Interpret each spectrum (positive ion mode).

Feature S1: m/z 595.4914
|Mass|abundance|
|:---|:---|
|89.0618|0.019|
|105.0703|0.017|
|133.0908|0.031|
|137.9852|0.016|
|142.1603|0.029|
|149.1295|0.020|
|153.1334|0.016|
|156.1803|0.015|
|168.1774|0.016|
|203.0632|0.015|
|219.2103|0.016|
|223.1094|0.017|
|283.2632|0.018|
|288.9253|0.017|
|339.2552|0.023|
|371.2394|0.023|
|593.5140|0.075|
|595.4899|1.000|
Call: Low-mass fragments fit 142.1603 C9H20N+, 105.0703 C8H9+. No confident formula. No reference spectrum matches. Retention time: 676 s.

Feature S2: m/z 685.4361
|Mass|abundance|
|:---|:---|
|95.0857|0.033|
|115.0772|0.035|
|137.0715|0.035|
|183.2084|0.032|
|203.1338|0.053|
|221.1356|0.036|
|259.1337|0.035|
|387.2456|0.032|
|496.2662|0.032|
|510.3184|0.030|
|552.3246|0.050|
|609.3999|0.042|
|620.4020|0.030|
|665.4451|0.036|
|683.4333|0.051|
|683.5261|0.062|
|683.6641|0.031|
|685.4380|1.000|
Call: Ion formula probably C42H63NaO4P+. Another ion of the same compound would help confirm this. Retention time: 678 s.

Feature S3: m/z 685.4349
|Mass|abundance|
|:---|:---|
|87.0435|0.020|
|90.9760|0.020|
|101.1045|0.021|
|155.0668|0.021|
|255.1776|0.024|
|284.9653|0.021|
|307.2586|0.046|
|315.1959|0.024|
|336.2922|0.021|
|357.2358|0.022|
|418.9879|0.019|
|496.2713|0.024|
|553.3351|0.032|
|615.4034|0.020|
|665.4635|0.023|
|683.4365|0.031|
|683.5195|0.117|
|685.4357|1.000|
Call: Ion formula probably C42H63NaO4P+. Another ion of the same compound would help confirm this. Retention time: 679 s.

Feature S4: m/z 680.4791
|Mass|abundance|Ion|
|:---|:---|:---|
|87.0410|0.075||
|309.2806|0.065||
|383.1373|0.107||
|439.2056|0.239|C26H32O4P+|
|495.2655|0.989|C30H40O4P+ (C12H27N lost)|
|496.2669|0.291||
|497.2735|0.094||
|551.3276|1.000|C34H48O4P+ (C8H19N lost)|
|552.3314|0.314||
|553.3306|0.143||
|607.3875|0.858|C38H56O4P+ (C4H11N lost)|
|607.4605|0.059||
|608.3934|0.437|C37H55NO4P+ (C5H12 lost)|
|609.3917|0.082||
|663.4540|0.375|C42H64O4P+ (NH3 lost)|
|664.4561|0.200|C41H63NO4P+ (CH4 lost)|
|665.4592|0.110||
|677.4039|0.099||
Call: Ion formula probably C42H67NO4P+. Class: Organic phosphoric acids and derivatives. (p = 0.86). Retention time: 682 s.

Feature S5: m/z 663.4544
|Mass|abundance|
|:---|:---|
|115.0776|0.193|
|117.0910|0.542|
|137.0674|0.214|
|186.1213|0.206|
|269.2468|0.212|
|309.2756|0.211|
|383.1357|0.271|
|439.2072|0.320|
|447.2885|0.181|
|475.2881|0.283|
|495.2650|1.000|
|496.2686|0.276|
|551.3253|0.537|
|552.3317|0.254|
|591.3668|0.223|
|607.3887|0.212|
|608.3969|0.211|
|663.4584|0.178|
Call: [M+H]+ of C42H63O4P; a weak lead is Tris(2,4-di-tert-butylphenyl)phosphate, CC(C)(C)c1ccc(OP(=O)(Oc2ccc(C(C)(C)C)cc2C(C)(C)C)Oc2ccc(C(C)(C)C)cc2C(C)(C)C)c(C(C)(C)C)c1 or something close to it. Retention time: 682 s.

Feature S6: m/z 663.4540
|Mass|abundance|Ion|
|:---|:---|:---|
|175.1336|0.146||
|186.1277|0.139||
|233.1687|0.117||
|309.2768|0.181||
|313.1921|0.150|C17H30O3P+|
|383.1397|0.141|C22H24O4P+|
|439.2036|0.343|C26H32O4P+|
|495.2662|1.000|C30H40O4P+ (C12H24 lost)|
|496.2743|0.405||
|497.2727|0.208||
|551.3293|0.912|C34H48O4P+ (C8H16 lost)|
|552.3311|0.410||
|553.3405|0.116|C34H50O4P+ (C8H14 lost)|
|607.3898|0.375|C38H56O4P+ (C4H8 lost)|
|608.3915|0.184||
|661.4499|0.178||
|661.5327|0.201||
|663.4504|0.239|C42H64O4P+ precursor|
Call: [M+H]+ of C42H63O4P; a weak lead is Tris(2,4-di-tert-butylphenyl)phosphate, CC(C)(C)c1ccc(OP(=O)(Oc2ccc(C(C)(C)C)cc2C(C)(C)C)Oc2ccc(C(C)(C)C)cc2C(C)(C)C)c(C(C)(C)C)c1 or something close to it. Class: Organic phosphoric acids and derivatives. (p = 0.69). Retention time: 684 s.
Structure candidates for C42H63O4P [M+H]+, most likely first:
- Tris(2,4-di-tert-butylphenyl)phosphate, CC(C)(C)c1ccc(OP(=O)(Oc2ccc(C(C)(C)C)cc2C(C)(C)C)Oc2ccc(C(C)(C)C)cc2C(C)(C)C)c(C(C)(C)C)c1 (39%)
- other (61%)

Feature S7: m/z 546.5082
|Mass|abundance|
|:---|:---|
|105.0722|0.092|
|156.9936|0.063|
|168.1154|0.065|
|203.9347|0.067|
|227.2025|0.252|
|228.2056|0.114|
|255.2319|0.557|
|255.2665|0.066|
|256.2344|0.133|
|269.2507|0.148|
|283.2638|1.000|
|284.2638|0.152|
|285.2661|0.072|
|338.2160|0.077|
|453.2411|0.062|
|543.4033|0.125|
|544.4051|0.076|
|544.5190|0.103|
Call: Candidate ion formulas, none certain: C32H68NO5+ 0.21. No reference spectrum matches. Retention time: 684 s.

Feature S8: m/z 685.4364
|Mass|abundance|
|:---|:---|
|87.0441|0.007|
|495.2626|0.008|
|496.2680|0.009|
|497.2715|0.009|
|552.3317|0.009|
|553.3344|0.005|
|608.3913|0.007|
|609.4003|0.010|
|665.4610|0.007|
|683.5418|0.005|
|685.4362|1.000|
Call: Ion formula probably C42H63NaO4P+. Another ion of the same compound would help confirm this. Retention time: 685 s.

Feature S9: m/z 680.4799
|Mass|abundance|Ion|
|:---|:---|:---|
|383.1384|0.051|C22H24O4P+|
|439.2042|0.252|C26H32O4P+|
|440.2076|0.064||
|495.2671|1.000|C30H40O4P+ (C12H27N lost)|
|496.2685|0.311||
|497.2741|0.089||
|551.3284|0.993|C34H48O4P+ (C8H19N lost)|
|552.3315|0.294||
|553.3334|0.076||
|607.3899|0.711|C38H56O4P+ (C4H11N lost)|
|608.3947|0.289||
|609.3984|0.089||
|663.4538|0.454|C42H64O4P+ (NH3 lost)|
|664.4565|0.200||
|665.4605|0.069||
|677.4419|0.021||
Call: [M+NH4]+ of C42H63O4P, probably Tris(2,4-di-tert-butylphenyl)phosphate, CC(C)(C)c1ccc(OP(=O)(Oc2ccc(C(C)(C)C)cc2C(C)(C)C)Oc2ccc(C(C)(C)C)cc2C(C)(C)C)c(C(C)(C)C)c1. Class: Organic phosphoric acids and derivatives. (p = 0.80). Retention time: 685 s.
Structure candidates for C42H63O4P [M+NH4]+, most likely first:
- Tris(2,4-di-tert-butylphenyl)phosphate, CC(C)(C)c1ccc(OP(=O)(Oc2ccc(C(C)(C)C)cc2C(C)(C)C)Oc2ccc(C(C)(C)C)cc2C(C)(C)C)c(C(C)(C)C)c1 (80%)
- other (20%)

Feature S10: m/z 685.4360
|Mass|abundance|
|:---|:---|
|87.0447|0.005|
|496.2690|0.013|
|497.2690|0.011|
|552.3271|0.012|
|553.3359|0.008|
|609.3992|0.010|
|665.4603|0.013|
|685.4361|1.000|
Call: Ion formula probably C42H63NaO4P+. Another ion of the same compound would help confirm this. Retention time: 687 s.

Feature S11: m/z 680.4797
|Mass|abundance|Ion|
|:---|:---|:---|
|327.0793|0.025||
|383.1403|0.056|C22H24O4P+|
|439.2045|0.266|C26H32O4P+|
|440.2083|0.064||
|495.2657|1.000|C30H40O4P+ (C12H27N lost)|
|496.2686|0.253||
|497.2738|0.073||
|551.3284|0.940|C34H48O4P+ (C8H19N lost)|
|552.3323|0.352||
|553.3331|0.061||
|607.3913|0.740|C38H56O4P+ (C4H11N lost)|
|608.3934|0.283||
|609.3998|0.058||
|663.4517|0.404|C42H64O4P+ (NH3 lost)|
|664.4559|0.185||
|665.4600|0.081||
Call: Ion formula probably C42H67NO4P+. Class: Organic phosphoric acids and derivatives. (p = 0.86). Retention time: 687 s.

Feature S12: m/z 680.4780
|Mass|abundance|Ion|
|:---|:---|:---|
|87.0447|0.760||
|117.0916|0.344||
|175.1326|0.250||
|203.1307|0.351||
|233.1741|0.242||
|331.2068|0.236||
|417.2452|0.309||
|439.1992|0.225||
|475.2834|0.323||
|495.1438|0.242||
|495.2663|1.000|C30H40O4P+ (C12H27N lost)|
|496.2722|0.282||
|551.3276|0.789|C34H48O4P+ (C8H19N lost)|
|552.3293|0.280||
|607.3898|0.804|C38H56O4P+ (C4H11N lost)|
|608.3867|0.422|C37H55NO4P+ (C5H12 lost)|
|663.4527|0.417|C42H64O4P+ (NH3 lost)|
|678.4924|0.234||
Call: Ion formula probably C42H67NO4P+. Class: Organic phosphoric acids and derivatives. This scan alone may not settle the call. (p = 0.83). Retention time: 690 s.

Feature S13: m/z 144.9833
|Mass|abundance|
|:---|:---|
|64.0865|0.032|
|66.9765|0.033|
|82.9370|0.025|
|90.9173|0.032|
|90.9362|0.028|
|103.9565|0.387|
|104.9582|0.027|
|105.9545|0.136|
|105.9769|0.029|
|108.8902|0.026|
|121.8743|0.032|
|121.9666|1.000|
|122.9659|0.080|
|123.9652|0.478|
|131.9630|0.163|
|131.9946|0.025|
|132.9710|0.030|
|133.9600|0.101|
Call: Likely inorganic or metal-containing ion. (p = 0.80). Retention time: 703 s.

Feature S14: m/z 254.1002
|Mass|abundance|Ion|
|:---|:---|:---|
|86.0612|0.083|C4H8NO+ (C6H9NaO4 lost)|
|87.0444|1.000|C4H7O2+ (C6H10NNaO3 lost)|
|88.0550|0.091||
|101.0613|0.189|C5H9O2+ (C5H8NNaO3 lost)|
|112.0739|0.148|C4H11NNaO+ (C6H6O4 lost)|
|114.0587|0.084||
|120.0805|0.152|C8H10N+ (C2H7NaO5 lost)|
|123.0832|0.067||
|133.9747|0.088||
|134.9543|0.079||
|144.0557|0.073||
|154.0827|0.085|C6H13NNaO2+ (C4H4O3 lost)|
|172.0981|0.588|C8H14NO3+ (C2H3NaO2 lost)|
|173.0987|0.079||
|179.0795|0.080||
|206.1171|0.081||
|213.2438|0.096||
|228.1306|0.079||
Call: Likely formula C10H17NO5 ([M+Na]+, ion C10H17NNaO5+). Class: Carboxylic acids and derivatives. This scan alone may not settle the call. (p = 0.75). Retention time: 715 s.
Structure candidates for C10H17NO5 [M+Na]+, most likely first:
- 2-[acetyl(2-acetyloxyethyl)amino]ethyl acetate, CC(=O)OCCN(CCOC(C)=O)C(C)=O (37%)
- other (63%)

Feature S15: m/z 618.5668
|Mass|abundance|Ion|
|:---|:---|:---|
|133.0864|0.041||
|134.9573|0.036||
|249.8901|0.039||
|255.2325|0.180|C16H31O2+|
|256.2433|0.035||
|269.2479|0.324|C17H33O2+|
|270.2517|0.043||
|283.2634|1.000|C18H35O2+|
|284.2658|0.164||
|285.2665|0.044||
|311.2956|0.044|C20H39O2+|
|395.2194|0.034||
|434.3485|0.036||
|477.9933|0.038||
|540.0131|0.060||
|560.4557|0.036||
|569.5703|0.039||
|616.5380|0.062||
Call: Ion formula probably C36H76NO6+. (p = 0.66). Retention time: 719 s.
Structure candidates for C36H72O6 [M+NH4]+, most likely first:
- 2-[2-[2-(2-dodecoxyethoxy)ethoxy]ethoxy]ethyl hexadecanoate, CCCCCCCCCCCCCCCC(=O)OCCOCCOCCOCCOCCCCCCCCCCCC (10%)
- CCCCCCCCCCCCCCCCCCCCCCCCCCCC(=O)OCCOCCOCCOCCO (in silico) (9%)
- 2-(hydroxymethyl)-6-triacontan-2-yloxyoxane-3,4,5-triol, CCCCCCCCCCCCCCCCCCCCCCCCCCCCC(C)OC1OC(CO)C(O)C(O)C1O (3%)
- other (78%)

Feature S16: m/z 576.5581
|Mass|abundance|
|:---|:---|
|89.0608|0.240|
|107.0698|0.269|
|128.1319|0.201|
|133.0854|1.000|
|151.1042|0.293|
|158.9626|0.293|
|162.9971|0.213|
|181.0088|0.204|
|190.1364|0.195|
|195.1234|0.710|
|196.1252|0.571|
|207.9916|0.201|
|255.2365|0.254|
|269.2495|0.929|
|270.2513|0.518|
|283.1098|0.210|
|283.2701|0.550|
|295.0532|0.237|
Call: Low-mass fragments fit 107.0698 C4H11O3+, 89.0608 C4H9O2+. No confident formula. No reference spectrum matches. Retention time: 719 s.

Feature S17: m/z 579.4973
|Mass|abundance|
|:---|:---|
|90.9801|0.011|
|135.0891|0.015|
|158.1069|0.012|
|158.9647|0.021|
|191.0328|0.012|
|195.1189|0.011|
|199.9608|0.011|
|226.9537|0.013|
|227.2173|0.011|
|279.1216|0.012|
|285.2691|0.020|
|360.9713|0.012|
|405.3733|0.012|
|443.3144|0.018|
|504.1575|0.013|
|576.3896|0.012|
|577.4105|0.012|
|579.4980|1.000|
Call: Ion formula probably C34H68NaO5+. Another ion of the same compound would help confirm this. Retention time: 728 s.

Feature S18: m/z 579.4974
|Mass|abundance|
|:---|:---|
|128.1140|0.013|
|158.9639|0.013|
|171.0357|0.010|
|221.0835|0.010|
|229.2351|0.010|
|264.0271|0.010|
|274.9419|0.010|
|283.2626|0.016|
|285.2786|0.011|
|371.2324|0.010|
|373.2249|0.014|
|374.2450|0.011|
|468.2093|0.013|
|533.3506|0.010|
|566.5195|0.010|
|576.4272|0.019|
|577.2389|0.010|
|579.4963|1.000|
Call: Ion formula probably C34H68NaO5+. Another ion of the same compound would help confirm this. Retention time: 730 s.

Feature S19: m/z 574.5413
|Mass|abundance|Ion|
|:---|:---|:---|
|133.0933|0.062||
|151.0977|0.045|C6H15O4+|
|158.9677|0.037||
|177.1148|0.033||
|181.8470|0.033||
|191.0284|0.047||
|195.1218|0.034||
|219.1253|0.032||
|255.2341|0.274|C16H31O2+|
|256.2375|0.123||
|269.2484|0.359|C17H33O2+|
|269.2799|0.042||
|270.2527|0.167||
|271.2496|0.039||
|283.2654|1.000|C18H35O2+|
|284.2668|0.268||
|371.1602|0.031||
|401.2651|0.039||
Call: Likely formula C34H68O5 ([M+NH4]+, ion C34H72NO5+). (p = 0.70). Retention time: 731 s.
Structure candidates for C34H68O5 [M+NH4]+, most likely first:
- 2-[2-(2-tetradecoxyethoxy)ethoxy]ethyl tetradecanoate, CCCCCCCCCCCCCCOCCOCCOCCOC(=O)CCCCCCCCCCCCC (22%)
- 2-[2-(2-dodecoxyethoxy)ethoxy]ethyl hexadecanoate, CCCCCCCCCCCCCCCC(=O)OCCOCCOCCOCCCCCCCCCCCC (13%)
- CCCCCCCCCCCCCCCCCCCCCCCCCCCC(=O)OCCOCCOCCO (in silico) (9%)
- other (56%)

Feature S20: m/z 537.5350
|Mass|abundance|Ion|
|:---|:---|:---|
|148.9864|0.027||
|254.2496|0.080|C16H32NO+|
|281.2957|0.164|C18H37N2+|
|282.2801|1.000|C18H36NO+|
|283.2817|0.232||
|284.2840|0.039||
|299.3067|0.185|C18H39N2O+|
|300.3083|0.062||
|310.3145|0.041||
|471.3390|0.026||
Call: [M+H]+ of C34H68N2O2; a weak lead is N-[2-(hexadecanoylamino)ethyl]hexadecanamide, CCCCCCCCCCCCCCCC(=O)NCCNC(=O)CCCCCCCCCCCCCCC or something close to it. Class: Fatty Acyls. (p = 0.66). Retention time: 740 s.
Structure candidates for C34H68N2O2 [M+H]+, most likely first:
- N-[2-(hexadecanoylamino)ethyl]hexadecanamide, CCCCCCCCCCCCCCCC(=O)NCCNC(=O)CCCCCCCCCCCCCCC (66%)
- other (34%)

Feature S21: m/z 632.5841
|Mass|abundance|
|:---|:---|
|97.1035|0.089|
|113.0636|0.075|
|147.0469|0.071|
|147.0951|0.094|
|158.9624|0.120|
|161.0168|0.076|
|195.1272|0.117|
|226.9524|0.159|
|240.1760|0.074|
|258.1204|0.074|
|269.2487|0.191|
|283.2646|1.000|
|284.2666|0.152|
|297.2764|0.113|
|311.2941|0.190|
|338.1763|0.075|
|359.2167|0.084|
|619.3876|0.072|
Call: Candidate ion formulas, none certain: C37H78NO6+ 0.34. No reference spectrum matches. Retention time: 754 s.

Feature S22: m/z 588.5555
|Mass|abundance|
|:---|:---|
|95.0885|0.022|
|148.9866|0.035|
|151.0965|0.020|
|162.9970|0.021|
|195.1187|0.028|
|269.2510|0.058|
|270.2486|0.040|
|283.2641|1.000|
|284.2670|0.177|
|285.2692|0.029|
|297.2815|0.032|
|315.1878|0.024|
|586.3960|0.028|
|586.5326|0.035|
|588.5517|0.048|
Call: Candidate ion formulas, none certain: C35H74NO5+ 0.46. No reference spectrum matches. Retention time: 761 s.

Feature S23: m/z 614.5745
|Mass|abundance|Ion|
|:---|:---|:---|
|95.0877|0.054||
|97.0997|0.077||
|104.9931|0.041||
|113.0575|0.050||
|115.0743|0.066|C6H11O2+|
|121.0962|0.043||
|158.9615|0.064||
|183.9439|0.045||
|188.7987|0.044||
|265.2535|0.051|C18H33O+|
|273.1355|0.055||
|283.2585|0.066||
|309.2797|1.000|C20H37O2+|
|310.2834|0.290||
|311.2927|0.055|C20H39O2+|
|343.1739|0.041||
|582.3511|0.042||
|612.4636|0.046||
Call: Ion formula probably C37H76NO5+. (p = 0.60). Retention time: 766 s.

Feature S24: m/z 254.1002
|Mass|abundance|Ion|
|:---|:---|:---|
|86.0982|0.102|C5H12N+ (C5H5NaO5 lost)|
|87.0445|1.000|C4H7O2+ (C6H10NNaO3 lost)|
|88.0738|0.079||
|101.0643|0.093||
|109.0622|0.099|C5H10NaO+ (C5H7NO4 lost)|
|112.0383|0.129||
|112.0761|0.186|C6H10NO+ (C4H7NaO4 lost)|
|119.0026|0.112||
|123.0812|0.085|C8H11O+ (C2H6NNaO4 lost)|
|172.0969|0.688|C8H14NO3+ (C2H3NaO2 lost)|
|184.9770|0.097||
|185.0809|0.085|C9H13O4+ (CH4NNaO lost)|
|194.1032|0.090|C7H16NO5+ (C3HNa lost)|
|212.1366|0.108||
|212.2421|0.138||
|215.0388|0.091||
|224.1433|0.085||
|238.1831|0.108||
Call: Likely formula C10H17NO5 ([M+Na]+, ion C10H17NNaO5+). Class: Carboxylic acids and derivatives. This scan alone may not settle the call. (p = 0.75). Retention time: 779 s.
Structure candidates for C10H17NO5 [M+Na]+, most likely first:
- 2-[acetyl(2-acetyloxyethyl)amino]ethyl acetate, CC(=O)OCCN(CCOC(C)=O)C(C)=O (37%)
- other (63%)

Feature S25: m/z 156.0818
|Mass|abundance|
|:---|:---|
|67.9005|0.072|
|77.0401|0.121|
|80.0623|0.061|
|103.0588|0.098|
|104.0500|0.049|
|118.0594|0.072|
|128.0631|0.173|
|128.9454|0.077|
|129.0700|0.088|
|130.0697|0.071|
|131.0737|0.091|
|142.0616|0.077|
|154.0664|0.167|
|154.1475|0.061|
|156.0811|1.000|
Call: Likely formula C11H9N ([M+H]+, ion C11H10N+). Retention time: 810 s.

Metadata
Mass spectrometer: maXis
Study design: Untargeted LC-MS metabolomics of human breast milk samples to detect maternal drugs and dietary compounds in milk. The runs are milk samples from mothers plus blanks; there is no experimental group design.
Sample: run type: blank; method: RPLC positive mode, maXis impact HD
Dataset: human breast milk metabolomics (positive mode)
